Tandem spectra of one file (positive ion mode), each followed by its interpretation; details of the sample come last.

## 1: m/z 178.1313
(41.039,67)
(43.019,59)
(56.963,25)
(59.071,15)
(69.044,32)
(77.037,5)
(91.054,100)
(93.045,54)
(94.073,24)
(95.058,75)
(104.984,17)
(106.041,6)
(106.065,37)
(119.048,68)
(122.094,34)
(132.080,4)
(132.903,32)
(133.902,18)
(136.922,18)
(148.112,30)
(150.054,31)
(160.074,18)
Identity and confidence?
By mass alone: 69.044 C3H5N2+, 41.039 C3H5+.

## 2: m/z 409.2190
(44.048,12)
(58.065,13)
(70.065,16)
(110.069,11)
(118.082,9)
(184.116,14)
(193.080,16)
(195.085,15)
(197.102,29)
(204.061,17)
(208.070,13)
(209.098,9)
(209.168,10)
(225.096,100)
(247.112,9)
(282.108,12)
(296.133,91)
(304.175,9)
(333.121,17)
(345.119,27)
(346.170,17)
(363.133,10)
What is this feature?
By mass alone: 70.065 C4H8N+, 58.065 C3H8N+. Possible markers: 70.065 (proline immonium).

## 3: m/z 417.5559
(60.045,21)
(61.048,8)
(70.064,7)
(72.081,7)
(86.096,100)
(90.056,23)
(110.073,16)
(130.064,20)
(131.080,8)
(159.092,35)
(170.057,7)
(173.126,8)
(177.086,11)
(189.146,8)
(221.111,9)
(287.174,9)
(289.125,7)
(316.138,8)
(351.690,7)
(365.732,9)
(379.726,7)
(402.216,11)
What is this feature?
By mass alone: 131.080 C5H11N2O2+, 90.056 C3H8NO2+, 86.096 C5H12N+, 72.081 C4H10N+, 70.064 C4H8N+, 60.045 C2H6NO+. Possible markers: 86.096 (leucine or isoleucine immonium).

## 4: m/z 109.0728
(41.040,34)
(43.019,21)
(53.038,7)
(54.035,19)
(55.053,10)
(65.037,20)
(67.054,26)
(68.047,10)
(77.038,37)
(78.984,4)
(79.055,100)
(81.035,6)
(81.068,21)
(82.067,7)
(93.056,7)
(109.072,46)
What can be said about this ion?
By mass alone: 55.053 C4H7+, 41.040 C3H5+.

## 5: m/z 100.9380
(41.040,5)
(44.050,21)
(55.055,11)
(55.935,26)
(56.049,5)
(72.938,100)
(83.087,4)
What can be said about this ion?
No confident match or formula.

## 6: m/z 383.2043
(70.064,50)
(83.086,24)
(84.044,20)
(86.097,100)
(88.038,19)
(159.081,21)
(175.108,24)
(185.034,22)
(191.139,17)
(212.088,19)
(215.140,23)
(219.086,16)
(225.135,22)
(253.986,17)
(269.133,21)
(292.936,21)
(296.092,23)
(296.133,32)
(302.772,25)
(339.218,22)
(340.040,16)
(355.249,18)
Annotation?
By mass alone: 88.038 C3H6NO2+, 86.097 C5H12N+, 83.086 C6H11+, 70.064 C4H8N+. Possible markers: 86.097 (leucine or isoleucine immonium), 70.064 (proline immonium).

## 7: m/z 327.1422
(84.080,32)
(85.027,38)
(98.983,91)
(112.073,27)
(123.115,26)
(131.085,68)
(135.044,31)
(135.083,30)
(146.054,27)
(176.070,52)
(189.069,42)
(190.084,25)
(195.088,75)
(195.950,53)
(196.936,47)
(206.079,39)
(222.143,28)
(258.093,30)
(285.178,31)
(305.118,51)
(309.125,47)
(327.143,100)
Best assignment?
By mass alone: 131.085 C10H11+, 84.080 C5H10N+. Possible markers: 84.080 (lysine or pipecolate immonium).

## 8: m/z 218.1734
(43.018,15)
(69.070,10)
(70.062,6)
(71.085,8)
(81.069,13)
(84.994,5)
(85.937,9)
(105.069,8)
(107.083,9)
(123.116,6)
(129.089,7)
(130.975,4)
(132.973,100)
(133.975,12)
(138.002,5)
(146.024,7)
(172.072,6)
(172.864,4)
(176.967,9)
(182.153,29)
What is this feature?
Tentative composition C11H24NO3+. This spectrum alone may not be enough to confirm it. Much of the strong signal is not assigned to this ion.

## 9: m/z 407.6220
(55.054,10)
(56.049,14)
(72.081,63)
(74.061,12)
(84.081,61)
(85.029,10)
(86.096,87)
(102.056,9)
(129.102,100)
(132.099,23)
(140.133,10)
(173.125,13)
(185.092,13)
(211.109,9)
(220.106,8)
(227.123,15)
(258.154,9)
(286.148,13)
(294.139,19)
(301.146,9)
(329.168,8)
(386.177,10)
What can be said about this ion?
By mass alone: 102.056 C4H8NO2+, 86.096 C5H12N+, 85.029 C4H5O2+, 84.081 C5H10N+, 74.061 C3H8NO+, 72.081 C4H10N+, 56.049 C3H6N+, 55.054 C4H7+. Possible markers: 86.096 (leucine or isoleucine immonium), 84.081 (lysine or pipecolate immonium).

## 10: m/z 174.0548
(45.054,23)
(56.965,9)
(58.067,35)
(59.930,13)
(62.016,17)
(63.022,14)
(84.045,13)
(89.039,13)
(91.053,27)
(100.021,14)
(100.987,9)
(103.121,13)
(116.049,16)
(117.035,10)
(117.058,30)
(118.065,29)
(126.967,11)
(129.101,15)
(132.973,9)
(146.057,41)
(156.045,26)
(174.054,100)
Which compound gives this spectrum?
C10H8NO2+; most likely C10H7NO2 as [M+H]+. No structure assigned.

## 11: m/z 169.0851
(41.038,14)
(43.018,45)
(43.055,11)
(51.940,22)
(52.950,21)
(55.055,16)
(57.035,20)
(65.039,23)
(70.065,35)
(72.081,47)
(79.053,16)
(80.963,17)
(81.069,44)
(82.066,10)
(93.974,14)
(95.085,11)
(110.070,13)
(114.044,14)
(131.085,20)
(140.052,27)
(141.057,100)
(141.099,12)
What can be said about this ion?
Mass differences fit C2H2O3 to 95.085. By mass alone: 131.085 C10H11+, 65.039 C5H5+, 55.055 C4H7+, 43.055 C3H7+, 43.018 C2H3O+, 41.038 C3H5+.

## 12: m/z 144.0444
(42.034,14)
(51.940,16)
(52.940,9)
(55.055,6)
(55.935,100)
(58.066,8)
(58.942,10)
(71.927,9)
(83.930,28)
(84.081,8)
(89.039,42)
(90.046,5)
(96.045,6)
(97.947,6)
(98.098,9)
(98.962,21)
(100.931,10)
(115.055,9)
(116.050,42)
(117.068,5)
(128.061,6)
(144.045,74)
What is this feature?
Tentative composition C9H6NO+. This spectrum alone may not be enough to confirm it.

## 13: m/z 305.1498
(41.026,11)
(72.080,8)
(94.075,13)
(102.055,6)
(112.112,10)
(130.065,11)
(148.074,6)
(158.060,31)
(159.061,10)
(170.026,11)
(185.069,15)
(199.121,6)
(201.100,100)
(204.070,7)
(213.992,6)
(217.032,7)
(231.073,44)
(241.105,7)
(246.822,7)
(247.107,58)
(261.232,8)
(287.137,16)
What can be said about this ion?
C16H21N2O4+; most likely C16H20N2O4 as [M+H]+. No structure assigned.
Fragment ions: 72.080: C4H10N+; 102.055: C4H8NO2+; 112.112: C7H14N+; 130.065: C9H8N+; 158.060: C10H8NO+; 185.069: C11H9N2O+; 199.121: C13H15N2+; 247.107: C13H15N2O3+ (C3H6O lost); 287.137: C16H19N2O3+ (H2O lost)

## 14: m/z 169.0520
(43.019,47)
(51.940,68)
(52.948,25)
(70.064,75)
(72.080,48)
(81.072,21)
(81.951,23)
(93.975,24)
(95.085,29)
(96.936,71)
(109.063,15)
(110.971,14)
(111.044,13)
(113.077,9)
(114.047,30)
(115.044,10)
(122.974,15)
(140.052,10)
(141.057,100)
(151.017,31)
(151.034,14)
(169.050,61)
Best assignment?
Mass differences fit CO to 141.057. By mass alone: 43.019 C2H3O+.

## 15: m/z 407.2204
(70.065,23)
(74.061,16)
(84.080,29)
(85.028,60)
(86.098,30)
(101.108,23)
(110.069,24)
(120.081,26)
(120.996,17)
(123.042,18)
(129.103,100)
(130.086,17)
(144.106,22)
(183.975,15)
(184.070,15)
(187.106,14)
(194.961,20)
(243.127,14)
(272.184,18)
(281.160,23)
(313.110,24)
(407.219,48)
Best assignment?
By mass alone: 129.103 C6H13N2O+, 120.081 C8H10N+, 101.108 C5H13N2+, 84.080 C5H10N+, 74.061 C3H8NO+, 70.065 C4H8N+. Possible markers: 120.081 (phenylalanine immonium), 84.080 (lysine or pipecolate immonium), 70.065 (proline immonium).

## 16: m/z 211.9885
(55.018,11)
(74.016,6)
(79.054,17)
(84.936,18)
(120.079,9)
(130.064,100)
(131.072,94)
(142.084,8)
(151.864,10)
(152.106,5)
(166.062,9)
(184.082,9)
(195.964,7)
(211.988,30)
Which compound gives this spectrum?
Unknown.

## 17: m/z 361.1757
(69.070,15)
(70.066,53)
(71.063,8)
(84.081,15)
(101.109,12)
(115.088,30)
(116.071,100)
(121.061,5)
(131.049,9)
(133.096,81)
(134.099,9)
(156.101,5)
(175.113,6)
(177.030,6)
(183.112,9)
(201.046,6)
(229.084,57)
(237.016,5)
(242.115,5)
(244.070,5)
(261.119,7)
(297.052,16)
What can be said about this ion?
Tentative composition C19H25N2O5+.
Fragment ions: 69.070: C5H9+; 70.066: C4H8N+; 84.081: C5H10N+; 116.071: C5H10NO2+; 121.061: C3H9N2O3+; 131.049: C9H7O+; 133.096: C5H13N2O2+; 156.101: C8H14NO2+; 177.030: C8H5N2O3+; 183.112: C9H15N2O2+

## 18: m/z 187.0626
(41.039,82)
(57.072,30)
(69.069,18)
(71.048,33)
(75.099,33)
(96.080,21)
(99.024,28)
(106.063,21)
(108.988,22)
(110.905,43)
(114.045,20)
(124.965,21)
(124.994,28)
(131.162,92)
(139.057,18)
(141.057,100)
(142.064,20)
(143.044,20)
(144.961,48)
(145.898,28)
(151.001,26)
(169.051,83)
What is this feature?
Mass differences fit H2O to 169.051, CH2O2 to 141.057. By mass alone: 96.080 C6H10N+, 69.069 C5H9+, 41.039 C3H5+.

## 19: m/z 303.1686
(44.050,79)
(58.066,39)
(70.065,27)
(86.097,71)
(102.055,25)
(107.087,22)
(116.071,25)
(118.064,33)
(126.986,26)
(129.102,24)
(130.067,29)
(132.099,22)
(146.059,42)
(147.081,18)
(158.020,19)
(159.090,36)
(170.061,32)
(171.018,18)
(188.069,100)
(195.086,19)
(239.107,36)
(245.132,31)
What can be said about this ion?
By mass alone: 118.064 C8H8N+, 116.071 C5H10NO2+, 107.087 C8H11+, 102.055 C4H8NO2+, 86.097 C5H12N+, 70.065 C4H8N+, 58.066 C3H8N+, 44.050 C2H6N+. Possible markers: 86.097 (leucine or isoleucine immonium), 70.065 (proline immonium). Tentative formulas, best first: C10H28N2O6P+, score 0.17.

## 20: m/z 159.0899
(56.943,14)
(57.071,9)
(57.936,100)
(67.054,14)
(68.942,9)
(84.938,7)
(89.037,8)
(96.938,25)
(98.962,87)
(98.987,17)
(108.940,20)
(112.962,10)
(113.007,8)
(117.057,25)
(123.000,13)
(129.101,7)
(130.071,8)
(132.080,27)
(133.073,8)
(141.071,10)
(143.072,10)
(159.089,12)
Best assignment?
Mass differences fit HCN to 132.080. By mass alone: 67.054 C5H7+.

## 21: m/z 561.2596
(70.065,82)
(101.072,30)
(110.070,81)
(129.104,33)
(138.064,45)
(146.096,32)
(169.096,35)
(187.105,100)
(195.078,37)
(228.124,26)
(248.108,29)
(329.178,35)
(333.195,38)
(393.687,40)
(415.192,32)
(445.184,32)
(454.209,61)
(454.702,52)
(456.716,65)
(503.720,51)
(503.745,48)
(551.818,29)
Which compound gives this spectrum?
By mass alone: 146.096 C10H12N+, 70.065 C4H8N+. Possible markers: 70.065 (proline immonium).

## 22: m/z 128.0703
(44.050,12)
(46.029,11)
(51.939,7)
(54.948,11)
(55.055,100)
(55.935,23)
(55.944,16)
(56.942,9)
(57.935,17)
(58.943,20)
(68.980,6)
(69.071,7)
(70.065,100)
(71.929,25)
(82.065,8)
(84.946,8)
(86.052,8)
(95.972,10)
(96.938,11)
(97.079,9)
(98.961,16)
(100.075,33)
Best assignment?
C6H10NO2+; most likely C6H9NO2 as [M+H]+. No structure assigned.
Fragment ions: 44.050: C2H6N+ (C4H4O2 lost); 46.029: CH4NO+ (C5H6O lost); 55.055: C4H7+ (C2H3NO2 lost); 69.071: C5H9+ (CHNO2 lost); 70.065: C4H8N+ (C2H2O2 lost); 82.065: C5H8N+ (CH2O2 lost); 100.075: C5H10NO+ (CO lost)

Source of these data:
Sample origin: Homo sapiens
Acquired on: 6545 Q-TOF LC/MS
Dataset: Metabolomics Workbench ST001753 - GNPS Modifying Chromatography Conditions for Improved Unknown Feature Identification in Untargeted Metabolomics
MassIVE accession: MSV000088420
